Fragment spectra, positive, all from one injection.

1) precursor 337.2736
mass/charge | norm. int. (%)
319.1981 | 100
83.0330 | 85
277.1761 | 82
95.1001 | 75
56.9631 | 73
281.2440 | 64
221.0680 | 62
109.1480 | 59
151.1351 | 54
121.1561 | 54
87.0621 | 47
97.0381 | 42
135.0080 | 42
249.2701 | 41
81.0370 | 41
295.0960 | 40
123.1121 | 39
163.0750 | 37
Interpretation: Tentative composition C21H37O3+. tR 14.2 min.

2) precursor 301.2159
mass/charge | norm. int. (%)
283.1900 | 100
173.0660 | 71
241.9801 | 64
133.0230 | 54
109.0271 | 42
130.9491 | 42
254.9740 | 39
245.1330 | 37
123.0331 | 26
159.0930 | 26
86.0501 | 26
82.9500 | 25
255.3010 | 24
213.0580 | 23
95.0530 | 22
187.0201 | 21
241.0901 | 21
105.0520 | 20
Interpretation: Unknown. tR 14.2 min.

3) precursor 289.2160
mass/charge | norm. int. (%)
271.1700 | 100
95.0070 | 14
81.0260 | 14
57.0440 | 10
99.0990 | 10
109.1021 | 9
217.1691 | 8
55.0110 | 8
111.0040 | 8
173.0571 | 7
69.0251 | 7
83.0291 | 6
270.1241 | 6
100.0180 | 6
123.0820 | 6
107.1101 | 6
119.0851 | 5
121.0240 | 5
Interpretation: Tentative composition C19H29O2+. A better scan would help confirm this. Some main peaks are unassigned, so the spectrum may be mixed. tR 14.2 min.

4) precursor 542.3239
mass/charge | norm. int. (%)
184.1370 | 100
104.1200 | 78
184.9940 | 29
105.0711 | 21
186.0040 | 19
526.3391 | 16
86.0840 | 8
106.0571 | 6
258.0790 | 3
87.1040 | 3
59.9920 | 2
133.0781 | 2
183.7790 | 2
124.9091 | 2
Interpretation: Composition C28H49NO7P+; not identified further. A better scan would help confirm this. tR 14.2 min.

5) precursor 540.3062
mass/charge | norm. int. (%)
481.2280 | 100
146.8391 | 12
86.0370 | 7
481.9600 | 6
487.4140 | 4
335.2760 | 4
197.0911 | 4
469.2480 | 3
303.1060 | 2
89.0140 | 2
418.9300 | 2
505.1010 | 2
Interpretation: Composition C26H48NNaO7P+; not identified further. This ion alone may not settle the call. tR 14.2 min.

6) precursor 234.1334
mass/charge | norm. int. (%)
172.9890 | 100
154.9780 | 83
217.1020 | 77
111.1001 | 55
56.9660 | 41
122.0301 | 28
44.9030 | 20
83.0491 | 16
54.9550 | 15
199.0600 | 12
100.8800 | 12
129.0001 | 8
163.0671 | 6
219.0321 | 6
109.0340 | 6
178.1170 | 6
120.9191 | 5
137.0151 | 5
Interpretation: Tentative composition C10H20NO5+. A better scan would help confirm this. Some main peaks are unassigned, so the spectrum may be mixed. tR 14.2 min.

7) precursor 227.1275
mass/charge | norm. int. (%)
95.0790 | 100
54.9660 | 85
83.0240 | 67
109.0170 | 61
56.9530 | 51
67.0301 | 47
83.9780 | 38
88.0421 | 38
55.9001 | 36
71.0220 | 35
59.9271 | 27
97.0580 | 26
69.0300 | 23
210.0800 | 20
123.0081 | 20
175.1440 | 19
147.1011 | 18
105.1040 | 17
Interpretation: Composition C12H19O4+; not identified further. A better scan would help confirm this. Some main peaks are unassigned, so the spectrum may be mixed. tR 14.2 min.

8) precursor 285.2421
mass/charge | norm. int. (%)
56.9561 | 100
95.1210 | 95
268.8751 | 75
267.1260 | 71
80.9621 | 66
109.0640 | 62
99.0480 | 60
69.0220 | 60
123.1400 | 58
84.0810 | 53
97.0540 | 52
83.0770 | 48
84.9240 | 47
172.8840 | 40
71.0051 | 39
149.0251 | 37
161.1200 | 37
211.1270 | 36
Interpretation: Unassigned. tR 14.2 min.

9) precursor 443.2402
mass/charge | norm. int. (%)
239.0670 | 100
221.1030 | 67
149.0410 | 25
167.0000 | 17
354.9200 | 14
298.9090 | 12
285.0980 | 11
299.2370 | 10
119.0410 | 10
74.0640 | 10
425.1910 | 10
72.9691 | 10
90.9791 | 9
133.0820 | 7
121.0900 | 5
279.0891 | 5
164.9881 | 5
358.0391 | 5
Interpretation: Tentative composition C24H36NaO6+. A better scan would help confirm this. tR 14.2 min.

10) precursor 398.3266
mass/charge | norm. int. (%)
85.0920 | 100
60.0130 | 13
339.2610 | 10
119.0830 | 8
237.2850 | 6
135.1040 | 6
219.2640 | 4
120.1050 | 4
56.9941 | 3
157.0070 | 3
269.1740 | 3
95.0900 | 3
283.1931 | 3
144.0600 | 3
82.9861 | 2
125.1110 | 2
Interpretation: Composition C23H44NO4+; not identified further. A better scan would help confirm this. Some main peaks are unassigned, so the spectrum may be mixed. tR 14.2 min.

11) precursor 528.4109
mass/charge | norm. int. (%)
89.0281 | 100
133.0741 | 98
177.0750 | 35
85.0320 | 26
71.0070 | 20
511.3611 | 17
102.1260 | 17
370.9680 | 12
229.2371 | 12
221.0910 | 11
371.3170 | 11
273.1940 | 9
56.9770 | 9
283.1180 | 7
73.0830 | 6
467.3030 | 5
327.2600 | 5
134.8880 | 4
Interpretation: Composition C26H58NO9+; not identified further. A better scan would help confirm this. Some main peaks are unassigned, so the spectrum may be mixed. tR 14.2 min.

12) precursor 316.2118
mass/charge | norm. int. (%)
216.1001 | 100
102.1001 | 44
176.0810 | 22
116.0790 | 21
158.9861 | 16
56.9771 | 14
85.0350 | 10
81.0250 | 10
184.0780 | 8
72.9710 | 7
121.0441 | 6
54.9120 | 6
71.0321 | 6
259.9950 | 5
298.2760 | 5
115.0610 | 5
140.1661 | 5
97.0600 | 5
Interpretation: Tentative composition C16H30NO5+. A better scan would help confirm this. tR 14.2 min.

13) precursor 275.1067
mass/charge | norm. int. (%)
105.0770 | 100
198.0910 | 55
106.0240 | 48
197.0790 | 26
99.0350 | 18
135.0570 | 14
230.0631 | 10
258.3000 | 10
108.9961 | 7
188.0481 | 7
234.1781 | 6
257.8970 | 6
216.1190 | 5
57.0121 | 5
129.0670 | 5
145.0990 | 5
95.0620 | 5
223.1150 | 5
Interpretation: Composition C19H15O2+; not identified further. A better scan would help confirm this. Some main peaks are unassigned, so the spectrum may be mixed. tR 14.2 min.

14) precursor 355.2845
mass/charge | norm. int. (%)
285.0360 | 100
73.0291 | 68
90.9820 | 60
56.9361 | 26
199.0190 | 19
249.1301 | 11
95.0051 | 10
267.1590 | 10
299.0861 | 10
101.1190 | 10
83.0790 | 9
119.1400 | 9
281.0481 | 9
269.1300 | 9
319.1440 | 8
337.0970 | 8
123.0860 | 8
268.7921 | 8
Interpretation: Tentative composition C21H39O4+. Some main peaks are unassigned, so the spectrum may be mixed. tR 14.2 min.

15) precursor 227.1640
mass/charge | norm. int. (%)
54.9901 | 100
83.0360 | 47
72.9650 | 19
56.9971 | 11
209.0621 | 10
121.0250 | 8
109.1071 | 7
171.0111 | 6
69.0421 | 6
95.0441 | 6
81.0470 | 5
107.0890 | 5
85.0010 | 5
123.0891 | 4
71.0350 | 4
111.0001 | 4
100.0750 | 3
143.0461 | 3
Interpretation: Tentative composition C13H23O3+. This spectrum alone may not be enough to confirm it. Some main peaks are unassigned, so the spectrum may be mixed. tR 14.2 min.

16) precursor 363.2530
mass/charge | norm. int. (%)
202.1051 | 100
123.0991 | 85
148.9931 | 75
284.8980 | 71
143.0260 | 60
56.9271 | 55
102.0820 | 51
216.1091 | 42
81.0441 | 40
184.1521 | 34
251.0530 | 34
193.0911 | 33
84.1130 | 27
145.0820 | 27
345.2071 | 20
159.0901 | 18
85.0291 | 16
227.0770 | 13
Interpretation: Tentative composition C22H35O4+. A better scan would help confirm this. Some main peaks are unassigned, so the spectrum may be mixed. tR 14.2 min.

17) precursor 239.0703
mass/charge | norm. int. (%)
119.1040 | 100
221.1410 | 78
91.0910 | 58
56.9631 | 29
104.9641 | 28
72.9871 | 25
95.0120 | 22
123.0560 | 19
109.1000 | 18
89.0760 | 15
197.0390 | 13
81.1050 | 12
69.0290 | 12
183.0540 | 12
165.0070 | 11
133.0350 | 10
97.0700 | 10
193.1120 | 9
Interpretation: Not annotated. tR 14.2 min.

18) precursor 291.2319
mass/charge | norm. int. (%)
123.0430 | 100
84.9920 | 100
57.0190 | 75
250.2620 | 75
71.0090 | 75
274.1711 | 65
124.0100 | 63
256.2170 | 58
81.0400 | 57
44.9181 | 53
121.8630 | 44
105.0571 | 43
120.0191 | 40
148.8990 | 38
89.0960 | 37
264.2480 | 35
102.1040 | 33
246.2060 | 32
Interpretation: Unknown. tR 14.2 min.

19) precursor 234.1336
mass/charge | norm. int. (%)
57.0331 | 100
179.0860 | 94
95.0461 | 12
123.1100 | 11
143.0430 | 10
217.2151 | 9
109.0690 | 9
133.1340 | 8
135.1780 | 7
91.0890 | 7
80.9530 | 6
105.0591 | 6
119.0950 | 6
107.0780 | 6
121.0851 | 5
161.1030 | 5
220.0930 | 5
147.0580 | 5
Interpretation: Composition C10H20NO5+; not identified further. Some main peaks are unassigned, so the spectrum may be mixed. tR 14.2 min.

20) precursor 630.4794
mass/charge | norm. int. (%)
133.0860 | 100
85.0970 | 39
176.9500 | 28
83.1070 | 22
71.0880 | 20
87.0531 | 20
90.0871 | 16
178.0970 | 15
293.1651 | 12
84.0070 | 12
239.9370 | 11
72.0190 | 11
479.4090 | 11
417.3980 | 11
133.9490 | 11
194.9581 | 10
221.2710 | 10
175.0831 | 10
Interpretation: Composition C31H68NO11+; not identified further. A better scan would help confirm this. Some main peaks are unassigned, so the spectrum may be mixed. tR 14.2 min.

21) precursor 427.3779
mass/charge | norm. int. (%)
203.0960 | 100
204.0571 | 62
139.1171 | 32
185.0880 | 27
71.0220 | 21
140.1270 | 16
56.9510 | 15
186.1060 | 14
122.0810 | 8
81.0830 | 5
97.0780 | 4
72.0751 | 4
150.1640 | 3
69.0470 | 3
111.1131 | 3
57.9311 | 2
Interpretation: Composition C26H51O4+; not identified further. A better scan would help confirm this. Some main peaks are unassigned, so the spectrum may be mixed. tR 14.3 min.

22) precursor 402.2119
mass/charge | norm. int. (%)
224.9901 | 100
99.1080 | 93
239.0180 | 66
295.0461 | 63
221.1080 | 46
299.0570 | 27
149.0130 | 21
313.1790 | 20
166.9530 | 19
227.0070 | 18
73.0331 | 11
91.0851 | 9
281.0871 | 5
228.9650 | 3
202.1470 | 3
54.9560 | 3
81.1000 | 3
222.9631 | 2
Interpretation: Reads as siloxane background ion. A better scan would help confirm this. tR 14.3 min.

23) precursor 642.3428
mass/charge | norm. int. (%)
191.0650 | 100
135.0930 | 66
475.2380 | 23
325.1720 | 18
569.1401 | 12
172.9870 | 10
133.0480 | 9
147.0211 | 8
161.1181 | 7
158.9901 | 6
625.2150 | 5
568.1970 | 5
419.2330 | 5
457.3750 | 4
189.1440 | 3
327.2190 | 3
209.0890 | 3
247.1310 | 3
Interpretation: Composition C39H48NO7+; not identified further. A better scan would help confirm this. Some main peaks are unassigned, so the spectrum may be mixed. tR 14.3 min.

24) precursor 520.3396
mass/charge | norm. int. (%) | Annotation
184.0430 | 100 | 
104.0971 | 57 | 
105.0560 | 19 | C7H7N+•
503.2831 | 18 | 
185.0310 | 17 | 
216.0531 | 14 | C9H13O4P+•
202.0630 | 14 | C8H13NO3P+
123.1240 | 12 | 
291.2291 | 11 | 
450.1960 | 10 | 
186.1610 | 9 | 
86.0051 | 8 | 
301.1001 | 8 | 
391.6611 | 7 | 
285.2090 | 6 | 
298.9880 | 6 | 
102.0940 | 6 | 
450.5020 | 5 | 
Interpretation: Tentative composition C26H51NO7P+. tR 14.3 min.

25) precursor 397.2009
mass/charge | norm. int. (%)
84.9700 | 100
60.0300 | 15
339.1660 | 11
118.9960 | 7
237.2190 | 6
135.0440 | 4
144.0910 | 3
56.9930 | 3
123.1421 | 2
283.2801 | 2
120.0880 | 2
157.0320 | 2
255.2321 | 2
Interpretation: Composition C24H29O5+; not identified further. A better scan would help confirm this. Some main peaks are unassigned, so the spectrum may be mixed. tR 14.3 min.

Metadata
Sample origin: Homo sapiens
MS platform: Orbitrap Eclipse
Study design: Lipidomics of NIST SRM 1950 reference plasma was used to test a capillary LC/nanoelectrospray method on an Orbitrap Tribrid instrument. MS/MS acquisition in the Orbitrap analyzer was compared with acquisition in the quadrupole linear ion trap (QLT), each in triplicate.
Material: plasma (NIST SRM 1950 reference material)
Method: MS/MS in quadrupole linear ion trap
Study: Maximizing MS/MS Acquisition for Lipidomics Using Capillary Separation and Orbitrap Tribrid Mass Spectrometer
